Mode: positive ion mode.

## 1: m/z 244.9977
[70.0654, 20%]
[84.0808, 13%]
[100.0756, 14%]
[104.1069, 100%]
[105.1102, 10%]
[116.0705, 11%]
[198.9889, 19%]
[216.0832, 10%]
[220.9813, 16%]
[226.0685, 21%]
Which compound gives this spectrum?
No annotation. Elutes at 16 s.

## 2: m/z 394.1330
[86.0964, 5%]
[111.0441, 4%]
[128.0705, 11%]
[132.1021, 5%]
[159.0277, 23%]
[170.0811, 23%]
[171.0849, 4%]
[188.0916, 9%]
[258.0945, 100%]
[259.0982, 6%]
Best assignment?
Small ions: 170.0811 C8H12NO3+, 132.1021 C6H14NO2+, 128.0705 C6H10NO2+, 86.0964 C5H12N+. Elutes at 22 s.

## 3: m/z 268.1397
[84.0808, 2%]
[86.0965, 11%] C5H12N+
[110.0712, 9%] C5H8N3+
[122.0712, 3%]
[132.1018, 9%] C6H14NO2+
[136.0617, 35%] C5H6N5+
[137.0457, 100%] C5H5N4O+
[150.0551, 3%]
[152.0566, 18%] C5H6N5O+
[156.0767, 3%]
What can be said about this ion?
C11H18N5O3+; most likely C11H17N5O3 as [M+H]+. No structure assigned. Confidence 0.88. Elutes at 23 s.

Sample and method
Sample origin: Mus musculus
Instrument: Q Exactive
Preparation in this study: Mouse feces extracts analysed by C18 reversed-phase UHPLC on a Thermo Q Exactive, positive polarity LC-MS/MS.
Material: feces
Medium: high-fat diet
Data set: SEED - Fpr1
